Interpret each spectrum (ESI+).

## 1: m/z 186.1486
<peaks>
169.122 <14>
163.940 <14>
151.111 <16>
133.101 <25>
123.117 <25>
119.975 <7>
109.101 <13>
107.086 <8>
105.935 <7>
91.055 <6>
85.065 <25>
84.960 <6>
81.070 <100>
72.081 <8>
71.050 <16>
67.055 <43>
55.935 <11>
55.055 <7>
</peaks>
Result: Losses from the precursor: NH3 to 169.122, H2O + NH3 to 151.111. C10H20NO2+; most likely C10H16O2 as [M+NH4]+. No structure assigned. Elutes at 179 s.

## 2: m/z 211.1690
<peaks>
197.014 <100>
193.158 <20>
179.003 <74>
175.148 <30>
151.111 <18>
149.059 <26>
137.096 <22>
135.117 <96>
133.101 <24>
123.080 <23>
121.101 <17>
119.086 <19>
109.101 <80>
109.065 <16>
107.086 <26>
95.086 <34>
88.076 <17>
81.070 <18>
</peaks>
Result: Losses from the precursor: H2O to 193.158, 2 H2O to 175.148. C13H23O2+; most likely C13H22O2 as [M+H]+. No structure assigned. Elutes at 180 s.

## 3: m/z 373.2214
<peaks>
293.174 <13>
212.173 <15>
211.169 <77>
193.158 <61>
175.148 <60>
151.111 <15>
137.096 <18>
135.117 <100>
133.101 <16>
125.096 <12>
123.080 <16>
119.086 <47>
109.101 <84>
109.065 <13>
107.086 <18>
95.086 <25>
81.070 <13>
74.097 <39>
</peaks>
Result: Losses from the precursor: C6H10O5 to 211.169, C6H12O6 to 193.158. C19H33O7+; most likely C19H32O7 as [M+H]+. No structure assigned. Elutes at 180 s.
Structure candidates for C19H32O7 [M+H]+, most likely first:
- CC1=CC(=O)CC(C)(C)C1CCC(C)OC1OC(CO)C(O)C(O)C1O, p=0.12
- none of these, p=0.88

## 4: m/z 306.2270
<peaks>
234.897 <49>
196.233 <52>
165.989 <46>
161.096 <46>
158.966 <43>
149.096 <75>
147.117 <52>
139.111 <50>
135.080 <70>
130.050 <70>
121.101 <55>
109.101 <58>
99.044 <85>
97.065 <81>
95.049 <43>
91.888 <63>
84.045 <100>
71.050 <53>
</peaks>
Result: Tentative composition C15H32NO5+. A better scan would help confirm this. Elutes at 181 s.

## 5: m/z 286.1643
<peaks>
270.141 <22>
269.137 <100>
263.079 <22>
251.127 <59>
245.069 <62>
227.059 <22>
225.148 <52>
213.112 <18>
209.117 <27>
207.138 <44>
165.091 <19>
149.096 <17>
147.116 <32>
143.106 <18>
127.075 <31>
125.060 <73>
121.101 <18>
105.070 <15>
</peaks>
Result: Losses from the precursor: H2O + NH3 to 251.127. C14H24NO5+; most likely C14H20O5 as [M+NH4]+. No structure assigned. Elutes at 182 s.

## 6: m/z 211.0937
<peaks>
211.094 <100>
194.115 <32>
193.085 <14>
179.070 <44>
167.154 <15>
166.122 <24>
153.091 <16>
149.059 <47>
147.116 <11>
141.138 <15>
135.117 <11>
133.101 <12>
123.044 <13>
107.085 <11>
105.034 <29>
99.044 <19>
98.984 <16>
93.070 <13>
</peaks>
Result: Tentative composition C9H16NaO4+. A better scan would help confirm this. Elutes at 183 s.

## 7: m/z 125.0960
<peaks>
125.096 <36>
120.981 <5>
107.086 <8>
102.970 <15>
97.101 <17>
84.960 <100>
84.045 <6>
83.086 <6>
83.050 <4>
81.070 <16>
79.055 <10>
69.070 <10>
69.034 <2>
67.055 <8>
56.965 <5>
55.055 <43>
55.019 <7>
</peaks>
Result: Losses from the precursor: CO to 97.101, C2H6O to 79.055. C8H13O+; most likely C8H12O as [M+H]+. No structure assigned. Elutes at 183 s.

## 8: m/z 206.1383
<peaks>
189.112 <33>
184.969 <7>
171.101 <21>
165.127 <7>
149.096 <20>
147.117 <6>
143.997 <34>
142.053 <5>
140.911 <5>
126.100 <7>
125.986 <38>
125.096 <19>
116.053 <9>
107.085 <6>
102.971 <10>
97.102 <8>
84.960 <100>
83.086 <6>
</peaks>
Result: Losses from the precursor: NH3 to 189.112, H2O + NH3 to 171.101. Ion formula C9H20NO4+; adduct and structure open. Much of the strong signal is not assigned to this ion. Elutes at 184 s.

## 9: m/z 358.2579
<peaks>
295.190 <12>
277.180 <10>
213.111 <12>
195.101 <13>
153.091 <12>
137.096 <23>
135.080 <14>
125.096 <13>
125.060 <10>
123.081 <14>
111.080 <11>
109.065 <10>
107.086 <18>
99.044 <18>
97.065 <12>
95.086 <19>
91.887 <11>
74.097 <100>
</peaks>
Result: Tentative composition C19H36NO5+. Elutes at 185 s.

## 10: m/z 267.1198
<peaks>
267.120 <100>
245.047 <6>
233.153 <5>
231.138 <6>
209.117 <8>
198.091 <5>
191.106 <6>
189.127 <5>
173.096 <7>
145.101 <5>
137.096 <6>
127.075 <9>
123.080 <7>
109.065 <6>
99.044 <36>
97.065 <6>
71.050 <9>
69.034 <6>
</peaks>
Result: Tentative composition C12H20NaO5+. Elutes at 187 s.

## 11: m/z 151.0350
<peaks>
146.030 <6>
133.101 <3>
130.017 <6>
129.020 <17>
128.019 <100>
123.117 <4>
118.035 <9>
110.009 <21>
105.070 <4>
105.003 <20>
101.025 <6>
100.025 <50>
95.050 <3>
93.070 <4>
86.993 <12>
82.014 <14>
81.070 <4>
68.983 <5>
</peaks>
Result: Probably not a sample metabolite as such: magnesium adduct ion, MgC5H7N2O2+. Elutes at 188 s.

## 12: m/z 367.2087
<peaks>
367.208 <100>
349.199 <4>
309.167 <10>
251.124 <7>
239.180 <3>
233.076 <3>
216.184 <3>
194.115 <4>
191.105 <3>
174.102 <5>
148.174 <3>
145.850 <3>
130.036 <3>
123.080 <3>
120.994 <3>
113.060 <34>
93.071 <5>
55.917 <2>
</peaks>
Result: Losses from the precursor: H2O to 349.199. Tentative composition C18H32NaO6+. Elutes at 189 s.

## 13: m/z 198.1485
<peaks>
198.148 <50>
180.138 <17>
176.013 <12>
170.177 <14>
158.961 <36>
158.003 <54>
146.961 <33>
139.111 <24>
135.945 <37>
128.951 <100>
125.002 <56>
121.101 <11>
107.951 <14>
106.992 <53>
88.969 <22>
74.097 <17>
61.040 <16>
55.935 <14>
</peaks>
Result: Losses from the precursor: H2O to 180.138. Tentative composition C11H20NO2+. A better scan would help confirm this. Much of the strong signal is not assigned to this ion. Elutes at 189 s.

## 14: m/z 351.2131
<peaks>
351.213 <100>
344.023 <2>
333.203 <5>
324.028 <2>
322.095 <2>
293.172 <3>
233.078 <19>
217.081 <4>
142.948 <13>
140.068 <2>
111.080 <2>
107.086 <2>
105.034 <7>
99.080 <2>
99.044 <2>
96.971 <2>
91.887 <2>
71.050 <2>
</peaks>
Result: Losses from the precursor: H2O to 333.203. Tentative composition C18H32NaO5+. A better scan would help confirm this. Elutes at 191 s.

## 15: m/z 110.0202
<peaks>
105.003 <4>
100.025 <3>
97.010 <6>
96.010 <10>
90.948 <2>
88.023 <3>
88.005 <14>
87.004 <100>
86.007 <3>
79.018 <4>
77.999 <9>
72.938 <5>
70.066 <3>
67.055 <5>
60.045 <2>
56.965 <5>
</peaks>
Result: Probably not a sample metabolite as such: magnesium adduct ion, MgC2H4N3O+. A better scan would help confirm this. Elutes at 193 s.

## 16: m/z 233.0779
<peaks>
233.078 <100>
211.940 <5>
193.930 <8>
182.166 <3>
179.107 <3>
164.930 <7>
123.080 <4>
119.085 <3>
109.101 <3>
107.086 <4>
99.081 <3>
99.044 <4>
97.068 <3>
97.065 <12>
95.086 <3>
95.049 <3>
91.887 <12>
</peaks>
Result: Ion formula C11H14NaO4+; adduct and structure open. A better scan would help confirm this. Elutes at 195 s.

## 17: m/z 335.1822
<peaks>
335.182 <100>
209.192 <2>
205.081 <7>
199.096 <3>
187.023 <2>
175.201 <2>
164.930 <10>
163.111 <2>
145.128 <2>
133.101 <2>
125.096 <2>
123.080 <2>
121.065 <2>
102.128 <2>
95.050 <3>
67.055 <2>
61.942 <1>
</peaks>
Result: Ion formula C17H28NaO5+; adduct and structure open. Another ion of the same compound would help confirm this. Elutes at 195 s.

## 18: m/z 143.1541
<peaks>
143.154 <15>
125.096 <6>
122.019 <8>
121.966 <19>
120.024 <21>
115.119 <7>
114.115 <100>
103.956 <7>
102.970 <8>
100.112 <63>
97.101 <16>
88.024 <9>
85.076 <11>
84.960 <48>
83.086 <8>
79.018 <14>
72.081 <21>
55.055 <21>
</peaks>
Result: C8H19N2+; most likely C8H18N2 as [M+H]+. No structure assigned. Elutes at 195 s.

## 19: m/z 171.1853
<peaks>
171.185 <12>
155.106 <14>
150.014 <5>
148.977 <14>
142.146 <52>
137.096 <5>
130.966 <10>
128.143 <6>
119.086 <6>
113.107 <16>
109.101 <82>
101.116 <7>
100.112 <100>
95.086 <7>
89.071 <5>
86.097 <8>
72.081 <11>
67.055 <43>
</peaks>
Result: Fragments: 113.107 C6H13N2+, 100.112 C6H14N+, 67.055 C5H7+. C10H23N2+; most likely C10H22N2 as [M+H]+. No structure assigned. Elutes at 195 s.

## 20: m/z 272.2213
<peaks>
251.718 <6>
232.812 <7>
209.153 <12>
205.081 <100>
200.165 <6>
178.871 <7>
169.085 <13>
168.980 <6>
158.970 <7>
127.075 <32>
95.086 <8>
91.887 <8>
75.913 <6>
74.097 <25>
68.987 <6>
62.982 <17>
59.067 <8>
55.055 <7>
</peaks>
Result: Ion formula C15H30NO3+; adduct and structure open. A better scan would help confirm this. Much of the strong signal is not assigned to this ion. Elutes at 196 s.

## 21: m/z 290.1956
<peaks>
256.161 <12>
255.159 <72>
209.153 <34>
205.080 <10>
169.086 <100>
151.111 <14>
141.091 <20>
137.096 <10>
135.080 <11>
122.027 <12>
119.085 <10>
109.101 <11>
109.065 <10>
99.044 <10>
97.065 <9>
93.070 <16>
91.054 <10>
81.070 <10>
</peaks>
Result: Losses from the precursor: H2O + NH3 to 255.159. C14H28NO5+; most likely C14H24O5 as [M+NH4]+. No structure assigned. A better scan would help confirm this. Elutes at 196 s.

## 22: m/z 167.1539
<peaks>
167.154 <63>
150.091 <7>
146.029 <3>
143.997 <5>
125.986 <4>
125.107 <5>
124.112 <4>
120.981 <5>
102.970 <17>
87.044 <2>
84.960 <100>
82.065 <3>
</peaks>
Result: Tentative composition C10H19N2+. The call may need more than this one scan. Much of the strong signal is not assigned to this ion. Elutes at 196 s.

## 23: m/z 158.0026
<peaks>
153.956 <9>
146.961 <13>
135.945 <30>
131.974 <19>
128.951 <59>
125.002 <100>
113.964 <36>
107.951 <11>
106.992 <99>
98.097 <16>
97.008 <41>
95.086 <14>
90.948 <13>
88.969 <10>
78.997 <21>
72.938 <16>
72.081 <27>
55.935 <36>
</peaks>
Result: No annotation. Elutes at 197 s.

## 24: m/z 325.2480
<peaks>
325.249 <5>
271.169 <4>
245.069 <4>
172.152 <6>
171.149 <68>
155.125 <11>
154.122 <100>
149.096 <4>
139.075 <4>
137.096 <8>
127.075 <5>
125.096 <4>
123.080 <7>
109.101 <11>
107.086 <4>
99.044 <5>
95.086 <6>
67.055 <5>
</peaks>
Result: C18H33N2O3+; most likely C18H32N2O3 as [M+H]+. No structure assigned. Elutes at 197 s.

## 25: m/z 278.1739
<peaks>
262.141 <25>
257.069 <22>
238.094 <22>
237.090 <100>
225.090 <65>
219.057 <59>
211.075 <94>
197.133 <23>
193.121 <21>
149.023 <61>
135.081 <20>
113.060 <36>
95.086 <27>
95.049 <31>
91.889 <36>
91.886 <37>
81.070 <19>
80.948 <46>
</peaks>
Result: Tentative composition C16H24NO3+. A better scan would help confirm this. Much of the strong signal is not assigned to this ion. Elutes at 197 s.

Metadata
Sample origin: Homo sapiens
MS platform: Q Exactive
Study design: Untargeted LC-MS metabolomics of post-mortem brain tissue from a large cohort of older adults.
Material: brain tissue
Data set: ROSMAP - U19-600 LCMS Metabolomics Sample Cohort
